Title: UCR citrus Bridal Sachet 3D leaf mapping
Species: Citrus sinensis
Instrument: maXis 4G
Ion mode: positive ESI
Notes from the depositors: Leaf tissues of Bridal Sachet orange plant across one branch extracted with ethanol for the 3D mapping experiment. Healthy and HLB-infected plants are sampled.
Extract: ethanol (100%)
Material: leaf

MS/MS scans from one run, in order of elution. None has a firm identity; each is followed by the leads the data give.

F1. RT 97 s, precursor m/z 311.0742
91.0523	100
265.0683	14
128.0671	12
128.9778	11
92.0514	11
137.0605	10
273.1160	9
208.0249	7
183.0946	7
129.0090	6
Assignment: Ion formula probably C14H15O8+. A better scan would help confirm this. Much of the strong signal is not assigned to this ion.

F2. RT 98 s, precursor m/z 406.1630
177.0534	100	C10H9O3+
259.1106	42	C19H15O+
406.1619	39	C24H24NO5+ precursor
145.0270	16	C9H5O2+
331.1307	11	C22H19O3+ (C2H5NO2 lost)
178.0559	8
277.1203	8	C19H17O2+
162.0215	7
174.0906	7	C11H12NO+
233.0200	6
Assignment: Ion formula probably C24H24NO5+. A better scan would help confirm this.

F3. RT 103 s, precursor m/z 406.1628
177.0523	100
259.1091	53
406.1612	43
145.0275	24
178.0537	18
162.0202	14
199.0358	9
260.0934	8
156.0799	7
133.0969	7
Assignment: Ion formula probably C24H24NO5+. A better scan would help confirm this.

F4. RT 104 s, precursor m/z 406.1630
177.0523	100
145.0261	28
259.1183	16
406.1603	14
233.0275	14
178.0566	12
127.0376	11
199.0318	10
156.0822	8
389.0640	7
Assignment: Ion formula probably C24H24NO5+. Much of the strong signal is not assigned to this ion.

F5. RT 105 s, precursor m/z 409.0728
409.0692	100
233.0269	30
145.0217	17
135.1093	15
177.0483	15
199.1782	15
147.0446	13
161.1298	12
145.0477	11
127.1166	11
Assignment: Ion formula probably C16H18NaO11+. A better scan would help confirm this.

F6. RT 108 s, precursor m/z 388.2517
371.2257	100	C16H35O9+ (NH3 lost)
177.0539	54	C10H9O3+
89.0571	49
133.0856	18	C6H13O3+
225.1411	18
207.1334	17
372.2367	15
317.0547	14
177.1106	10	C8H17O4+
327.2007	9	C14H31O8+ (C2H7NO lost)
Assignment: [M+NH4]+ of C16H34O9, probably Octaethylene glycol, OCCOCCOCCOCCOCCOCCOCCOCCO. Class: Organooxygen compounds. A better scan would help confirm this.
Candidates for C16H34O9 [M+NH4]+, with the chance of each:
  Octaethylene glycol, OCCOCCOCCOCCOCCOCCOCCOCCO: 0.85
  none of these: 0.15

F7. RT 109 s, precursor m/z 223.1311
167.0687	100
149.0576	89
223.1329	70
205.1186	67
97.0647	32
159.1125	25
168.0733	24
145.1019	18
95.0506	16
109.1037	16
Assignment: Ion formula C13H19O3+; adduct and structure open. A better scan would help confirm this.

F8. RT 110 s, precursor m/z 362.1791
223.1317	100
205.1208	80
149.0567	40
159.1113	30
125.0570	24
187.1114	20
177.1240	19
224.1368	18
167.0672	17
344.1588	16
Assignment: Ion formula probably C16H28NO8+. This ion alone may not settle the call.

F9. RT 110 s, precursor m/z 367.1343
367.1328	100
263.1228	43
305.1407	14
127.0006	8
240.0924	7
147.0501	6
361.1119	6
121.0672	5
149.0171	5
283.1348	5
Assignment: Ion formula C16H24NaO8+; adduct and structure open. A better scan would help confirm this.

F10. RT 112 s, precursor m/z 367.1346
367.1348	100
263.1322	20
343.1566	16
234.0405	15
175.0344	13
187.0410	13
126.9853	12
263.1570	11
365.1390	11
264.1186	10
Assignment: Ion formula C16H24NaO8+; adduct and structure open. A better scan would help confirm this.

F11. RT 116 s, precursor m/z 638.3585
459.2749	100	C20H43O11+
638.3600	72	C26H56NO16+ precursor
460.2823	35
133.0847	20	C6H13O3+
89.0580	20
371.2327	16
636.3066	16
460.2336	10	C18H38NO12+
597.2750	10
177.1053	8
Assignment: Likely formula C26H52O16 ([M+NH4]+, ion C26H56NO16+). Class: Organooxygen compounds. A better scan would help confirm this.
Candidates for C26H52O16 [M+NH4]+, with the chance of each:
  OCCOCCOCCOCCOCCOCCOCCOCCOCCOCCOC1OC(CO)C(O)C(O)C1O (in silico): 0.19
  none of these: 0.81

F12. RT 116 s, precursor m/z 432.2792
415.2508	100	C18H39O10+ (NH3 lost)
89.0584	41	C4H9O2+
432.2764	22	C18H42NO10+ precursor
133.0826	21
416.2575	15
177.1074	12
327.1994	10	C14H31O8+
135.1155	9	C10H15+
187.0433	9	C4H11O8+
221.1383	8	C10H21O5+
Assignment: [M+NH4]+ of C18H38O10, probably Nonaethylene glycol, OCCOCCOCCOCCOCCOCCOCCOCCOCCO. A better scan would help confirm this.
Candidates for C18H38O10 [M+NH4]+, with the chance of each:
  Nonaethylene glycol, OCCOCCOCCOCCOCCOCCOCCOCCOCCO: 0.79
  none of these: 0.21

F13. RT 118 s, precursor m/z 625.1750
625.1719	100	C28H33O16+ precursor
607.1624	93	C28H31O15+ (H2O lost)
487.1215	65	C24H23O11+
505.1274	43
355.0829	41	C12H19O12+
325.0702	40	C18H13O6+
608.1649	34
589.1547	33	C28H29O14+ (2 H2O lost)
367.0788	30	C20H15O7+
571.1432	28	C28H27O13+ (3 H2O lost)
Assignment: Ion formula C28H33O16+; adduct and structure open. A better scan would help confirm this.

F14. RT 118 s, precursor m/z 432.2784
415.2505	100	C18H39O10+ (NH3 lost)
432.2761	47	C18H42NO10+ precursor
133.0829	41
177.1043	25
89.0603	17	C4H9O2+
327.1864	10
361.0110	9
161.0931	9
278.0512	9
134.0894	8
Assignment: [M+NH4]+ of C18H38O10, probably Nonaethylene glycol, OCCOCCOCCOCCOCCOCCOCCOCCOCCO. A better scan would help confirm this.
Candidates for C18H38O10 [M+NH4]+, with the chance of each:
  Nonaethylene glycol, OCCOCCOCCOCCOCCOCCOCCOCCOCCO: 0.81
  none of these: 0.19

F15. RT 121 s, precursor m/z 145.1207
127.1110	100	C8H15O+ (H2O lost)
109.1001	92	C8H13+ (2 H2O lost)
81.0719	11
145.1169	10
83.0824	6
Assignment: Ion formula probably C8H17O2+. A better scan would help confirm this.

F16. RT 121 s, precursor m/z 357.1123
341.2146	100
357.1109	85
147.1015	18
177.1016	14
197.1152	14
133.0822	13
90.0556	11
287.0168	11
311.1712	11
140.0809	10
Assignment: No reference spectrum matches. Formula: undetermined. Low-mass fragments fit 90.0556 C3H8NO2+.

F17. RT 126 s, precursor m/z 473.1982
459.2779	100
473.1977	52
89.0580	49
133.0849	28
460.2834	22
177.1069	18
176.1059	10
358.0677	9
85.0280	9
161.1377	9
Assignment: Ion formula probably C22H33O11+. A better scan would help confirm this. Much of the strong signal is not assigned to this ion.

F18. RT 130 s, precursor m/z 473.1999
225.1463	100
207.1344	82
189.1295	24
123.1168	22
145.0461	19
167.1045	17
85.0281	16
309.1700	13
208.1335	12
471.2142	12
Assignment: Ion formula probably C22H33O11+. A better scan would help confirm this. Much of the strong signal is not assigned to this ion.

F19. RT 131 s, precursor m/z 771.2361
343.0790	100	C18H15O7+
313.0693	95	C17H13O6+
445.1112	63	C22H21O10+
367.0786	61	C20H15O7+
753.2272	56
427.1024	48	C22H19O9+
771.2359	36	C34H43O20+ precursor
303.0903	34	C9H19O11+
625.1788	27	C28H33O16+
409.0873	26
Assignment: [M+H]+ of C34H42O20; a weak lead is 7-O-[alpha-rhamnosyl-(1->2)-glucosyl]isoscoparin, COc1cc(-c2cc(=O)c3c(O)c(C4OC(CO)C(O)C(O)C4O)c(OC4OC(CO)C(O)C(O)C4OC4OC(C)C(O)C(O)C4O)cc3o2)ccc1O or something close to it. Class: Flavonoids.

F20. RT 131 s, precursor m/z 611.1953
303.0857	100	C16H15O6+
129.0550	19	C6H9O3+
431.1471	17	C26H23O6+
304.0920	16
312.0923	16
85.0283	15	C4H5O2+
121.0985	14
177.0531	14	C10H9O3+
154.0172	13
145.0903	12
Assignment: [M+H]+ of C28H34O15; probably Hesperidin, COc1ccc(C2CC(=O)c3c(O)cc(OC4OC(COC5OC(C)C(O)C(O)C5O)C(O)C(O)C4O)cc3O2)cc1O or a near isomer. A better scan would help confirm this.
Candidates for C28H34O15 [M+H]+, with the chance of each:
  Hesperidin, COc1ccc(C2CC(=O)c3c(O)cc(OC4OC(COC5OC(C)C(O)C(O)C5O)C(O)C(O)C4O)cc3O2)cc1O: 0.10
  COc1ccc(C2CC(=O)c3c(O)cc(OC4OC(C)C(O)C(O)C4OC4OC(CO)C(O)C(O)C4O)cc3O2)cc1O: 0.07
  COc1cc(O)cc(C2CC(=O)c3c(O)cc(OC4OC(CO)C(O)C(O)C4OC4OC(C)C(O)C(O)C4O)cc3O2)c1: 0.05
  Neohesperidin, COc1ccc(C2CC(=O)c3c(O)cc(OC4OC(CO)C(O)C(O)C4OC4OC(C)C(O)C(O)C4O)cc3O2)cc1O: 0.04
  none of these: 0.74

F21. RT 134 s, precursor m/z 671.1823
347.0742	100	C17H15O8+
332.0488	20
348.0787	17
349.0752	6	C13H17O11+
509.1316	5
145.0491	4	C6H9O4+
Assignment: Likely formula C29H34O18 ([M+H]+, ion C29H35O18+). Class: Flavonoids.
Candidates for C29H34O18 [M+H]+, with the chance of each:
  COc1cc(-c2oc3cc(O)c(OC)c(O)c3c(=O)c2OC2OC(COC3OC(CO)C(O)C(O)C3O)C(O)C(O)C2O)ccc1O: 0.08
  Limocitrin 3-O-sophoroside, COc1cc(-c2oc3c(OC)c(O)cc(O)c3c(=O)c2OC2OC(CO)C(O)C(O)C2OC2OC(CO)C(O)C(O)C2O)ccc1O: 0.03
  COc1cc(-c2oc3c(OC)c(O)cc(O)c3c(=O)c2OC2OC(COC3OC(CO)C(O)C(O)C3O)C(O)C(O)C2O)ccc1O (in silico): 0.03
  none of these: 0.86

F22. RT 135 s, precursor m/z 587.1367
587.1353	100	C26H28NaO14+ precursor
455.0952	27
387.0386	20
313.0710	13
585.1365	9
433.1148	8	C21H21O10+
524.1074	7
510.0924	7
417.0417	7
456.0962	7
Assignment: Ion formula probably C26H28NaO14+. A better scan would help confirm this.

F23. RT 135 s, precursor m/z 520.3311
520.3328	100	C22H50NO12+ precursor
503.3036	74	C22H47O12+ (NH3 lost)
133.0829	33
504.3122	23
89.0584	20	C4H9O2+
505.3025	12
415.2481	9
177.1042	7
265.1625	6	C12H25O6+
221.1318	5	C17H17+
Assignment: [M+NH4]+ of C22H46O12, probably undecaethylene glycol, OCCOCCOCCOCCOCCOCCOCCOCCOCCOCCOCCO. A better scan would help confirm this.
Candidates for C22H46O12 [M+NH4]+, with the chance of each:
  undecaethylene glycol, OCCOCCOCCOCCOCCOCCOCCOCCOCCOCCOCCO: 0.83
  none of these: 0.17

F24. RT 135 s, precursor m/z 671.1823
347.0752	100	C17H15O8+
332.0507	26
348.0793	19
509.1389	10	C27H25O10+
301.0366	9	C8H13O12+
285.0235	8	C11H9O9+
314.0940	8
369.0327	7
253.0771	6
205.1542	6
Assignment: [M+H]+ of C29H34O18; a weak lead is Limocitrin 3,7-diglucoside, COc1cc(-c2oc3c(OC)c(OC4OC(CO)C(O)C(O)C4O)cc(O)c3c(=O)c2OC2OC(CO)C(O)C(O)C2O)ccc1O or something close to it. Class: Flavonoids.

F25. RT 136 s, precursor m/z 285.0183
156.0082	100
285.0205	64	C10H10ClN4O2S+ precursor
108.0413	27
92.0483	20	C6H6N+
229.0172	19	C9H10ClN2OS+ (CN2O lost)
246.0461	17
96.0428	11
219.0182	11
135.0427	10
157.0071	10
Assignment: [M+H]+ of C10H9ClN4O2S; probably Sulfachloropyridazine, Nc1ccc(S(=O)(=O)Nc2ccc(Cl)nn2)cc1 or a near isomer.
Candidates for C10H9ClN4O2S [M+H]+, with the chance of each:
  Sulfachloropyridazine, Nc1ccc(S(=O)(=O)Nc2ccc(Cl)nn2)cc1: 0.39
  Sulfaclozine, Nc1ccc(S(=O)(=O)Nc2cncc(Cl)n2)cc1: 0.19
  none of these: 0.42

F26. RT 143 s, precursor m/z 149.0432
149.0437	100	C5H9O5+ precursor
133.0121	17	C4H5O5+ (CH4 lost)
101.0233	7	C4H5O3+ (CH4O2 lost)
75.0333	6
135.0077	6
133.9989	4
Assignment: Ion formula probably C5H9O5+.
Candidates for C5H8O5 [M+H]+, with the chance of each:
  4-(methylperoxymethyl)-1,3-dioxolan-2-one, COOCC1COC(=O)O1: 0.14
  Ribono-1,4-lactone, O=C1OC(CO)C(O)C1O: 0.04
  none of these: 0.82

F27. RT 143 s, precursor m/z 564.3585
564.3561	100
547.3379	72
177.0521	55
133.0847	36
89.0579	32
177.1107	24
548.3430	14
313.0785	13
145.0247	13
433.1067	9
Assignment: Ion formula probably C24H54NO13+.

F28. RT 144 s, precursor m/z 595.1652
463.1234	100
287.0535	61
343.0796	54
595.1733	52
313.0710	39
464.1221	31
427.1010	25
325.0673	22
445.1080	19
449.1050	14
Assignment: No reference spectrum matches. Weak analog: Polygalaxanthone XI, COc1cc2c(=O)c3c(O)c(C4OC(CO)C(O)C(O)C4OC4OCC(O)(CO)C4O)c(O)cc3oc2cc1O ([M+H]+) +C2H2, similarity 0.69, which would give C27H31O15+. Formula: undetermined. Precursor loses C5H8O4 to 463.1234, C6H10O4 to 449.1050.

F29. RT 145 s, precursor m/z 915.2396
303.0485	100	C15H11O7+
753.1915	20
289.0896	13	C12H17O8+
304.0547	11
307.0987	10
271.0809	9	C12H15O7+
145.0485	9	C6H9O4+
789.9879	7
565.9555	5
321.9256	5
Assignment: Likely formula C39H46O25 ([M+H]+, ion C39H47O25+).

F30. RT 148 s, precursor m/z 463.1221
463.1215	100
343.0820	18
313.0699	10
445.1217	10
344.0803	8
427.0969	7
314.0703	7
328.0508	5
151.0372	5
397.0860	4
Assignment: Ion formula C22H23O11+; adduct and structure open.

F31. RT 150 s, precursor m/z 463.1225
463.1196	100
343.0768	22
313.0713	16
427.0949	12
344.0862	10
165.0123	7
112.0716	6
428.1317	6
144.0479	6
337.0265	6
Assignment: Ion formula C22H23O11+; adduct and structure open. A better scan would help confirm this.

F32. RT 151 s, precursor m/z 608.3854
608.3824	100	C26H58NO14+ precursor
591.3529	64	C26H55O14+ (NH3 lost)
133.0851	20	C6H13O3+
592.3561	19
89.0584	18	C4H9O2+
219.1006	14	C13H15O3+
177.1089	13
353.2242	6
175.0963	6	C8H15O4+
352.9792	5
Assignment: [M+NH4]+ of C26H54O14, probably HO-PEG13-OH, OCCOCCOCCOCCOCCOCCOCCOCCOCCOCCOCCOCCOCCO. A better scan would help confirm this.
Candidates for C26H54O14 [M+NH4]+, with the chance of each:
  HO-PEG13-OH, OCCOCCOCCOCCOCCOCCOCCOCCOCCOCCOCCOCCOCCO: 0.77
  none of these: 0.23

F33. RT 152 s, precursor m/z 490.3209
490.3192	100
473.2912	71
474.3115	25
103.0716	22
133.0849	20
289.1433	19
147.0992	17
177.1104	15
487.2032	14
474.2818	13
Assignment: [M+NH4]+ of C21H44O11, probably COCCOCCOCCOCCOCCOCCOCCOCCOCCOCCO.

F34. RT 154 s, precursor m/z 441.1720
441.1726	100	C19H30NaO10+ precursor
397.1816	16	C18H30NaO8+ (CO2 lost)
289.0520	4
145.0467	4	C4H10NaO4+
355.1735	3
423.1619	3	C19H28NaO9+ (H2O lost)
398.1775	3
243.0474	3
119.0602	3
199.1165	2
Assignment: Ion formula probably C19H30NaO10+.
